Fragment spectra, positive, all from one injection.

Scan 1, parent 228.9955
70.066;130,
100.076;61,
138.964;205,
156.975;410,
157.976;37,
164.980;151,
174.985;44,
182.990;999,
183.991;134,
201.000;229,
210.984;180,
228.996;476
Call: Neutral losses: H2O to 210.984, CH2O2 to 182.990, CH2O2 + H2O to 164.980. Formula: undetermined. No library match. RT = 42 s CE 40.

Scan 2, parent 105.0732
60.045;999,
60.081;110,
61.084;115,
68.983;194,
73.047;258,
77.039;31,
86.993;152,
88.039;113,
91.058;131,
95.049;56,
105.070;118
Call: Formula: undetermined. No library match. The spectrum may be mixed. RT = 39 s CE 40.

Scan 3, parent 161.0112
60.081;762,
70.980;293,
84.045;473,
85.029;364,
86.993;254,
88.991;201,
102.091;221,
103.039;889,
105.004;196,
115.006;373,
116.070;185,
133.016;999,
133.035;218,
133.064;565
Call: Neutral losses: CO to 133.016, CH2O2 to 115.006. Fragments with one fitting formula: 85.029 C4H5O2+, 84.045 C4H6NO+. Formula: undetermined. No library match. The spectrum may be mixed. RT = 41 s CE 40.

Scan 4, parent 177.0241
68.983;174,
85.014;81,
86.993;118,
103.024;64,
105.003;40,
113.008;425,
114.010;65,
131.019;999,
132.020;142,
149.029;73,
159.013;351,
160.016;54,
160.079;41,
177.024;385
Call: Probably not a sample metabolite as such: magnesium adduct ion, MgC4H9O6+. (p = 0.69). RT = 40 s CE 40.

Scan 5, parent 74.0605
56.050;146 "C3H6N+",
56.058;66,
56.965;29,
57.034;169 "C3H5O+",
57.061;16,
58.792;11,
62.990;14,
74.060;999 "precursor"
Call: Likely formula C3H7NO ([M+H]+, ion C3H8NO+). (p = 0.73). RT = 42 s CE 40.
Candidates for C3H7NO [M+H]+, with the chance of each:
  Propanamide, CCC(N)=O: 0.32
  Aminoacetone, CC(=O)CN: 0.12
  N-Methylacetamide, CNC(C)=O: 0.09
  Acetone oxime, CC(C)=NO: 0.06
  3-Aminopropanal, NCCC=O: 0.04
  something else: 0.37

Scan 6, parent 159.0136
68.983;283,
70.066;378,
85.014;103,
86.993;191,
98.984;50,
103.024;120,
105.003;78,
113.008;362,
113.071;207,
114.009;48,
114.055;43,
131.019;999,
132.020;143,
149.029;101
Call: Neutral losses: CO to 131.019, CH2O2 to 113.008. Formula: undetermined. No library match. The spectrum may be mixed. RT = 41 s CE 40.

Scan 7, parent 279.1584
57.071;77 "C4H9+",
86.097;51,
104.107;135,
121.029;30,
149.023;999 "C8H5O3+",
150.027;37,
180.903;93,
221.019;177,
236.942;72
Call: [M+H]+ of C16H22O4; a weak lead is Dibutyl phthalate, CCCCOC(=O)c1ccccc1C(=O)OCCCC or something close to it. This spectrum alone may not be enough to confirm it. (p = 0.55). RT = 39 s CE 40.
Candidates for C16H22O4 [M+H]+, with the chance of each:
  Dibutyl phthalate, CCCCOC(=O)c1ccccc1C(=O)OCCCC: 0.55
  Diisobutyl phthalate, CC(C)COC(=O)c1ccccc1C(=O)OCC(C)C: 0.05
  something else: 0.40

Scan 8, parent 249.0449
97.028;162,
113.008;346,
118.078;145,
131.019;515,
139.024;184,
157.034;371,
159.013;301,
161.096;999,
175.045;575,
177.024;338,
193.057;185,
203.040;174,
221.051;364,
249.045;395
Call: Neutral losses: CO to 221.051, CH2O2 to 203.040, C2H2O3 to 175.045. Formula: undetermined. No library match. RT = 40 s CE 40.

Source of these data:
Organism or sample type: Homo sapiens
Instrument: Thermo Orbitrap Exploris 120
Material: whole blood
Method: positive ion mode, C18
Sample: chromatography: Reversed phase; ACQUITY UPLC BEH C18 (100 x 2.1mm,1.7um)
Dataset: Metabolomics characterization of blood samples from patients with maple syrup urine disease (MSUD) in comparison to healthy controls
